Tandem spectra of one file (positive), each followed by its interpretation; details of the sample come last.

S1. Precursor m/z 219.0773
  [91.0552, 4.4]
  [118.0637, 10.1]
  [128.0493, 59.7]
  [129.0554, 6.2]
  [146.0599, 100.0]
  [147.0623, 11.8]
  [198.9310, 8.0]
Ion C11H11N2O3+, likely [M+H]+ of C11H10N2O3; structure open. RT 1.4 min.
Peak assignments: 91.0552 C7H7+ (C4H4N2O3 lost); 128.0493 C9H6N+ (C2H5NO3 lost); 146.0599 C9H8NO+ (C2H3NO2 lost)

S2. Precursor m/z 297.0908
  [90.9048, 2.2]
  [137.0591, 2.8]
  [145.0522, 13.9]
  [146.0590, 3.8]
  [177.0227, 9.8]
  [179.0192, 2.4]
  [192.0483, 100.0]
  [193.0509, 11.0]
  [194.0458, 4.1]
Candidate ion formulas, none certain: C13H17N2O4S+, score 0.34. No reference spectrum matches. RT 3.3 min.

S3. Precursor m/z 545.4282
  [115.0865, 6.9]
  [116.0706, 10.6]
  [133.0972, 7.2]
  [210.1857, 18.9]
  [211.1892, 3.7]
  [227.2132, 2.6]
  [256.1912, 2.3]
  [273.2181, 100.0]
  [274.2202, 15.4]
The ion at 273.2181 would be the monomer if this is a proton-bound dimer. Small ions: 133.0972 C5H13N2O2+, 116.0706 C5H10NO2+, 115.0865 C5H11N2O+. No formula scored well. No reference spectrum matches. RT 4.5 min.

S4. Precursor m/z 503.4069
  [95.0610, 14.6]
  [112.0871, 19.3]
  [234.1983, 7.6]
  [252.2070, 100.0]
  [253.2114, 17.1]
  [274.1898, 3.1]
The ion at 252.2070 would be the monomer if this is a proton-bound dimer. Small ions: 112.0871 C5H10N3+, 95.0610 C5H7N2+. No formula scored well. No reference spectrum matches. RT 4.5 min.

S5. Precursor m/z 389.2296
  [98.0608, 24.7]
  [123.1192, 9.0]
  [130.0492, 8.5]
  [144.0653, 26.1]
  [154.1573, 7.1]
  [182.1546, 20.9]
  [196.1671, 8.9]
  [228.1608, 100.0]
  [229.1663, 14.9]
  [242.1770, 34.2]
Tentative composition C18H33N2O7+. RT 4.6 min.
Peak assignments: 98.0608 C5H8NO+; 144.0653 C6H10NO3+; 182.1546 C11H20NO+; 228.1608 C12H22NO3+ (C6H11NO4 lost)

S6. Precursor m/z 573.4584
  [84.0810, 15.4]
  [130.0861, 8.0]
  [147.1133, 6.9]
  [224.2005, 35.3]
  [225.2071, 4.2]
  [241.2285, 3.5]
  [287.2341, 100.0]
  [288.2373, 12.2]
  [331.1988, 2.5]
The ion at 287.2341 would be the monomer if this is a proton-bound dimer. Small ions: 147.1133 C6H15N2O2+, 84.0810 C5H10N+. No formula scored well. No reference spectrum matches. RT 4.6 min.

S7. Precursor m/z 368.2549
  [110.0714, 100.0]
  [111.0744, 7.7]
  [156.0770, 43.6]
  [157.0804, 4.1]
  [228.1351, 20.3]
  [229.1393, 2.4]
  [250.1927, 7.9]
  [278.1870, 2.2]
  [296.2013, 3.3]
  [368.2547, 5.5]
Tentative composition C19H34N3O4+. Likely class: Carboxylic acids and derivatives. RT 4.6 min.
Peak assignments: 110.0714 C5H8N3+; 156.0770 C6H10N3O2+; 228.1351 C10H18N3O3+ (C9H16O lost); 250.1927 C14H24N3O+ (C5H10O3 lost); 368.2547 C19H34N3O4+ precursor

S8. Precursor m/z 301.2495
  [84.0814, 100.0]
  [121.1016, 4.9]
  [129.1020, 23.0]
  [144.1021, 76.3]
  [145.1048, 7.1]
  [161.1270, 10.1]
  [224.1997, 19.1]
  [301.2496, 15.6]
Tentatively Lys-C10:0, CCCCCCCCCC(=O)NC(CCCCN)C(=O)O or a related isomer (C16H32N2O3, [M+H]+). RT 4.8 min.
Possible structures for C16H32N2O3 [M+H]+ (probability): 0.31 Lys-C10:0, CCCCCCCCCC(=O)NC(CCCCN)C(=O)O; 0.69 not listed
Peak assignments: 84.0814 C5H10N+; 121.1016 C9H13+ (C7H20N2O3 lost); 129.1020 C6H13N2O+ (C10H20O2 lost); 144.1021 C7H14NO2+ (C9H19NO lost); 301.2496 C16H33N2O3+ precursor

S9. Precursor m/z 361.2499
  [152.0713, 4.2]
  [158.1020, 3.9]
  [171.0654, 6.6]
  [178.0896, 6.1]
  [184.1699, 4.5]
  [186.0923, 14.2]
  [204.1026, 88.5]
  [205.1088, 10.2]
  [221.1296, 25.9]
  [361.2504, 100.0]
Tentative composition C21H33N2O3+. RT 4.8 min.
Peak assignments: 152.0713 C8H10NO2+; 184.1699 C11H22NO+ (C10H11NO2 lost); 186.0923 C12H12NO+ (C9H21NO2 lost); 204.1026 C12H14NO2+ (C9H19NO lost); 221.1296 C12H17N2O2+ (C9H16O lost); 361.2504 C21H33N2O3+ precursor

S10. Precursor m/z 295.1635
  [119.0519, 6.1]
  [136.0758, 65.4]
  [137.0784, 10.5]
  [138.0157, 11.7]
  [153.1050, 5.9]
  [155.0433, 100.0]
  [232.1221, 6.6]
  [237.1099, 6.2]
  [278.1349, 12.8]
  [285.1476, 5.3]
Tentative composition C13H24N2NaO4+. RT 4.9 min.
Peak assignments: 136.0758 C8H10NO+ (C5H14NNaO3 lost); 138.0157 C4H5NNaO3+ (C9H19NO lost); 155.0433 C4H8N2NaO3+ (C9H16O lost); 237.1099 C11H18NaO4+ (C2H6N2 lost)

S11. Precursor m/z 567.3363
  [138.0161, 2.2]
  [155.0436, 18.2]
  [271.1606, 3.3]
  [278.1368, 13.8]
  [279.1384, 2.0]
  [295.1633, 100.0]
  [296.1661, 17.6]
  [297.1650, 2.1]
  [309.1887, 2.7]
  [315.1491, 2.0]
Ion C26H48N4NaO8+, likely [2M+Na]+ of C13H24N2O4; structure open. Another ion of the same compound would help confirm this. RT 4.9 min.
Peak assignments: 155.0436 C4H8N2NaO3+; 278.1368 C13H21NNaO4+; 295.1633 C13H24N2NaO4+

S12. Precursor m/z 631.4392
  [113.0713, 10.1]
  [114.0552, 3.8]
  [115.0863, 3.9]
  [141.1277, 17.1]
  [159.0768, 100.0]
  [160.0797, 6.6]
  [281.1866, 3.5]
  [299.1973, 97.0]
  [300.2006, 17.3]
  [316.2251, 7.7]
Small ions: 159.0768 C6H11N2O3+, 141.1277 C9H17O+, 113.0713 C5H9N2O+. No formula scored well. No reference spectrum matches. RT 5.0 min.

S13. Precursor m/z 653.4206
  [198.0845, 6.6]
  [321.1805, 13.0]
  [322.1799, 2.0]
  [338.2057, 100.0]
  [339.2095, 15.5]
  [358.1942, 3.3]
Ion C30H58N6NaO8+, likely [2M+Na]+ of C15H29N3O4; structure open. Likely class: Carboxylic acids and derivatives. Another ion of the same compound would help confirm this. RT 5.0 min.
Peak assignments: 338.2057 C15H29N3NaO4+

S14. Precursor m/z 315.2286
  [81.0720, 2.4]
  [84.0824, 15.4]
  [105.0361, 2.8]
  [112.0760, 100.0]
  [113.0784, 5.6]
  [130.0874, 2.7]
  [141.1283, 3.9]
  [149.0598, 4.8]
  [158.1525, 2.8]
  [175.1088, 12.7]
Ion C16H31N2O4+, likely [M+H]+ of C16H30N2O4; structure open. RT 5.2 min.
Peak assignments: 112.0760 C6H10NO+; 149.0598 C9H9O2+ (C7H22N2O2 lost); 175.1088 C7H15N2O3+ (C9H16O lost)

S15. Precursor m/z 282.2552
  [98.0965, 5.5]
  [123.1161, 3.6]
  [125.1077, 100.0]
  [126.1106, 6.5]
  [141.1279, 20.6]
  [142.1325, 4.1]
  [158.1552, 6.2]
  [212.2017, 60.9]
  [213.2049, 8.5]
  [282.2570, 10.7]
Candidate ion formulas, none certain: C16H32N3O+, score 0.57. Assuming C16H32N3O+: peaks explained: 212.2017 C13H26NO+, 158.1552 C9H20NO+, 141.1279 C9H17O+, 125.1077 C7H13N2+, 98.0965 C6H12N+. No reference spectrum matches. RT 5.3 min.

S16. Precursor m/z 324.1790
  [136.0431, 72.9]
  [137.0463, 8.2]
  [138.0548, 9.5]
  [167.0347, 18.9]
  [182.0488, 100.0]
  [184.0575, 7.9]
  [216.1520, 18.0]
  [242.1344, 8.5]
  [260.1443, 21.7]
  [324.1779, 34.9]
The ion is C15H27NNaO5+. Another ion of the same compound would help confirm this. Much of the strong signal is not assigned to this ion. RT 5.3 min.

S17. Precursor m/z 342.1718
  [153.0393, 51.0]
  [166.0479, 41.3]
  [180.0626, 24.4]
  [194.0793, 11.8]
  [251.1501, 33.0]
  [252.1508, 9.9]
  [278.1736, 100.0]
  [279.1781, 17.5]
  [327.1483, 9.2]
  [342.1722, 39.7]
Ion C15H29NNaO4S+, likely [M+Na]+ of C15H29NO4S; structure open. Likely class: Carboxylic acids and derivatives. Another ion of the same compound would help confirm this. RT 5.4 min.
Peak assignments: 166.0479 C6H9NNaO3+ (C9H20OS lost); 194.0793 C8H13NNaO3+ (C7H16OS lost); 278.1736 C14H25NNaO3+ (CH4OS lost); 342.1722 C15H29NNaO4S+ precursor

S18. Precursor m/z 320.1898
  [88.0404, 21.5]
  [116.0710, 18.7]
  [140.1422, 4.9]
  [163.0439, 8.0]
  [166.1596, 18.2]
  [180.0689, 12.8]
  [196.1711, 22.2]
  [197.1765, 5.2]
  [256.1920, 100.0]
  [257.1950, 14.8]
Ion C15H30NO4S+, likely [M+H]+ of C15H29NO4S; structure open. Likely class: Carboxylic acids and derivatives. A better scan would help confirm this. RT 5.4 min.
Possible structures for C15H29NO4S [M+H]+ (probability): 0.13 2-(decanoylamino)-4-methylsulfinylbutanoic acid, CCCCCCCCCC(=O)NC(CCS(C)=O)C(=O)O (in silico); 0.87 not listed
Peak assignments: 88.0404 C3H6NO2+; 116.0710 C5H10NO2+; 166.1596 C11H20N+ (C4H10O4S lost); 180.0689 C6H14NO3S+ (C9H16O lost); 196.1711 C12H22NO+ (C3H8O3S lost); 256.1920 C14H26NO3+ (CH4OS lost)

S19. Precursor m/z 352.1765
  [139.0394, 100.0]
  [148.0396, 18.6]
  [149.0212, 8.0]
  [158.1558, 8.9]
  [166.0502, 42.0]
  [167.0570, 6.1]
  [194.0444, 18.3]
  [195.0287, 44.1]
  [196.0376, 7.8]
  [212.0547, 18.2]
Tentative composition C18H26NO6+. RT 5.5 min.
Peak assignments: 139.0394 C7H7O3+; 148.0396 C8H6NO2+; 166.0502 C8H8NO3+ (C10H18O3 lost); 194.0444 C9H8NO4+ (C9H18O2 lost); 195.0287 C9H7O5+ (C9H19NO lost)

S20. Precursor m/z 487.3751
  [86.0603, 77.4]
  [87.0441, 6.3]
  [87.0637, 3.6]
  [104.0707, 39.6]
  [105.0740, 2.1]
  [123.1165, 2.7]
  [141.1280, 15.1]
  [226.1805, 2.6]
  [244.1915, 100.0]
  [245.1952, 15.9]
The ion at 244.1915 would be the monomer if this is a proton-bound dimer. Candidate ion formulas, none certain: C26H51N2O6+, score 0.80. Assuming C26H51N2O6+: main product ions: 244.1915 C13H26NO3+, 141.1280 C9H17O+, 104.0707 C4H10NO2+, 87.0441 C4H7O2+, 86.0603 C4H8NO+. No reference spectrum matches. RT 5.5 min.

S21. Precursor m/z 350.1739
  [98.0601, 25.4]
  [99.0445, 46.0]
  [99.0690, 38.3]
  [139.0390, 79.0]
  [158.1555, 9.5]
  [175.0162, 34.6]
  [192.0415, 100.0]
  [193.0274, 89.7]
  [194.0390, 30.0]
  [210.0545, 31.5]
Small ions: 139.0390 C7H7O3+, 99.0445 C5H7O2+, 98.0601 C5H8NO+. No formula scored well. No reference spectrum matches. RT 5.7 min.

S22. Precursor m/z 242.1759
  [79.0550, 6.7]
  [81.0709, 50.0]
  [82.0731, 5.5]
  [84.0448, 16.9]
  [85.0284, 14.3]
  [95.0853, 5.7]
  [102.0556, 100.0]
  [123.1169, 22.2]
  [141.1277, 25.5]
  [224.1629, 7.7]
Ion C13H24NO3+, likely [M+H]+ of C13H23NO3; structure open. RT 5.8 min.
Peak assignments: 79.0550 C6H7+ (C7H17NO3 lost); 81.0709 C6H9+ (C7H15NO3 lost); 84.0448 C4H6NO+ (C9H18O2 lost); 85.0284 C4H5O2+ (C9H19NO lost); 95.0853 C7H11+ (C6H13NO3 lost); 102.0556 C4H8NO2+ (C9H16O lost); 123.1169 C9H15+ (C4H9NO3 lost); 141.1277 C9H17O+ (C4H7NO2 lost)

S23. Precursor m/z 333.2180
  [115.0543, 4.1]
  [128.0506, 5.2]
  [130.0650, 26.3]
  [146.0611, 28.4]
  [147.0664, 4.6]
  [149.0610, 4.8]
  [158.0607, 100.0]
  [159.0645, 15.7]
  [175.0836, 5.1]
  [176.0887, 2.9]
Candidate ion formulas, none certain: C19H29N2O3+, score 0.63. If right, neutral C19H28N2O3, [M+H]+. Assuming C19H29N2O3+: main product ions: 158.0607 C10H8NO+, 149.0610 C9H9O2+, 146.0611 C9H8NO+, 130.0650 C9H8N+, 128.0506 C9H6N+, 115.0543 C9H7+. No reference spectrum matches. RT 5.8 min.

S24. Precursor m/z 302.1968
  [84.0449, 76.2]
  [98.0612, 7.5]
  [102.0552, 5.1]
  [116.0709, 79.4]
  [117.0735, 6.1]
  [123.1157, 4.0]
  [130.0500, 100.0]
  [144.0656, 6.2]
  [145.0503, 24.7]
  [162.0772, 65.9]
Ion C15H28NO5+, likely [M+H]+ of C15H27NO5; structure open. Likely class: Carboxylic acids and derivatives. RT 5.8 min.
Possible structures for C15H27NO5 [M+H]+ (probability): 0.21 5-methoxy-2-(nonanoylamino)-5-oxopentanoic acid, CCCCCCCCC(=O)NC(CCC(=O)OC)C(=O)O; 0.03 aminoadipic-acid-C9:0, CCCCCCCCC(=O)NC(CCCC(=O)O)C(=O)O (in silico); 0.76 not listed
Peak assignments: 84.0449 C4H6NO+; 98.0612 C5H8NO+; 102.0552 C4H8NO2+; 116.0709 C5H10NO2+ (C10H18O3 lost); 130.0500 C5H8NO3+ (C10H20O2 lost); 144.0656 C6H10NO3+ (C9H18O2 lost); 145.0503 C6H9O4+ (C9H19NO lost); 162.0772 C6H12NO4+ (C9H16O lost)

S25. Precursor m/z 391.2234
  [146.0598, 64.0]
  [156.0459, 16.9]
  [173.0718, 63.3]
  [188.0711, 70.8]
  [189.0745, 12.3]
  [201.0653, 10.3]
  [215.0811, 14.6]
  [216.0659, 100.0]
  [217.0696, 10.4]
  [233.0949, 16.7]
Tentative composition C21H31N2O5+. RT 5.8 min.
Peak assignments: 146.0598 C9H8NO+; 173.0718 C10H9N2O+; 188.0711 C11H10NO2+; 216.0659 C12H10NO3+ (C9H21NO2 lost)

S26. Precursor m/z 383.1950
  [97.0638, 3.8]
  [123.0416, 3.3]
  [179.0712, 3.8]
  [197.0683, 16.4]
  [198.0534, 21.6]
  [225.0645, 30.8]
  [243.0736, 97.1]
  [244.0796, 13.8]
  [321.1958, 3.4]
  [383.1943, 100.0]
Tentative composition C20H28N2NaO4+. Another ion of the same compound would help confirm this. RT 5.8 min.

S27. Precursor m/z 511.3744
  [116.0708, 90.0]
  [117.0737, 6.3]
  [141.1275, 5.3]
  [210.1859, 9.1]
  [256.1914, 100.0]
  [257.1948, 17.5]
Tentative composition C28H51N2O6+. A better scan would help confirm this. RT 6.0 min.
Peak assignments: 116.0708 C5H10NO2+; 141.1275 C9H17O+; 210.1859 C13H24NO+; 256.1914 C14H26NO3+

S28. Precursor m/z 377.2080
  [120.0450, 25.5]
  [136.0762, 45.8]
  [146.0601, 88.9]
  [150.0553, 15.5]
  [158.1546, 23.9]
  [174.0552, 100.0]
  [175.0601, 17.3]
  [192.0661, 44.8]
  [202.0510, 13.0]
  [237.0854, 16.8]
Ion C20H29N2O5+, likely [M+H]+ of C20H28N2O5; structure open. RT 6.0 min.
Peak assignments: 120.0450 C7H6NO+; 136.0762 C8H10NO+; 146.0601 C9H8NO+; 150.0553 C8H8NO2+; 158.1546 C9H20NO+; 174.0552 C10H8NO2+; 192.0661 C10H10NO3+ (C10H19NO2 lost); 202.0510 C11H8NO3+ (C9H21NO2 lost)

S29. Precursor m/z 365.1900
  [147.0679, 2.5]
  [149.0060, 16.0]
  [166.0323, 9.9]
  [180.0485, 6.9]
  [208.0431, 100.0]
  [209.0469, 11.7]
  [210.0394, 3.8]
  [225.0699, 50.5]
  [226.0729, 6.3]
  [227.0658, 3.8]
Candidate ion formulas, none certain: C19H29N2O3S+, score 0.34. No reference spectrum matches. RT 6.1 min.

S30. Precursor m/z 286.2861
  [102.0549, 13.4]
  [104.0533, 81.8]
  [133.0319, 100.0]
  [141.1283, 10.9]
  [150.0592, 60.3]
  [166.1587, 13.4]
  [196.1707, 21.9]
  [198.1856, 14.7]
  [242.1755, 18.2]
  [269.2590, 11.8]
Mass differences fit NH3 to 269.2590. Small ions: 141.1283 C9H17O+. No formula scored well. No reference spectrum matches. RT 6.1 min.

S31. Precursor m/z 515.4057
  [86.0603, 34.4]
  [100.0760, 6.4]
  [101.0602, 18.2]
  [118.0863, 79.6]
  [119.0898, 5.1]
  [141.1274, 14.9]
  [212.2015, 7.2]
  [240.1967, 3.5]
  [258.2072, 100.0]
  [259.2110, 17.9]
The ion at 258.2072 would be the monomer if this is a proton-bound dimer. Small ions: 141.1274 C9H17O+, 118.0863 C5H12NO2+, 101.0602 C5H9O2+, 100.0760 C5H10NO+, 86.0603 C4H8NO+. Candidate ion formulas, none certain: C28H55N2O6+, score 0.23. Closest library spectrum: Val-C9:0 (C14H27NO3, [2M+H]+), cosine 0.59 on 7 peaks; too weak to name it. RT 6.2 min.

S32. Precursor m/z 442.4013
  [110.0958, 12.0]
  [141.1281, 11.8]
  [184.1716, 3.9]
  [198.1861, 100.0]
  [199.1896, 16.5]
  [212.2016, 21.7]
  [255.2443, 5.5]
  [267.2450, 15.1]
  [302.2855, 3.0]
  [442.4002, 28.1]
Small ions: 141.1281 C9H17O+. Candidate ion formulas, none certain: C25H52N3O3+, score 0.29. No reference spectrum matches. RT 6.3 min.

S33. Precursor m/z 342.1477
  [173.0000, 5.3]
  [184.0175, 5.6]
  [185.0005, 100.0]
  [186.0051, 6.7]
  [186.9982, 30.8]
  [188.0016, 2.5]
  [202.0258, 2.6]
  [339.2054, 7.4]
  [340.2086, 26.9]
Tentative composition C17H25ClNO4+. RT 6.3 min.
Peak assignments: 173.0000 C7H6ClO3+ (C10H19NO lost); 185.0005 C8H6ClO3+ (C9H19NO lost)

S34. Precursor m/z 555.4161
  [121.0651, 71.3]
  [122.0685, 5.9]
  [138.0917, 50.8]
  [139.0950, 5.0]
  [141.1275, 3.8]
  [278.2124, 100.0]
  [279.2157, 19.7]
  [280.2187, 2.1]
The ion at 278.2124 would be the monomer if this is a proton-bound dimer. Small ions: 138.0917 C8H12NO+, 121.0651 C8H9O+. Candidate ion formulas, none certain: C34H55N2O4+, score 0.17. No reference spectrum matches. RT 6.3 min.

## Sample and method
Acquired on: maXis
Preparation in this study: Fatty acids chemically coupled to amines; crude mixtures analysed by LC-MS/MS on a Bruker maXis Q-ToF in positive mode, Kinetex polar C18 column, water/acetonitrile with 0.1% formic acid gradient.
This injection: run type: standard; material: synthetic N-acyl amide mixture from C9:0 fatty acid; method: LC-MS/MS positive mode, maXis Q-ToF
Project: Synthetic mixtures of acyl amides
Keywords: acyl amides, lipid
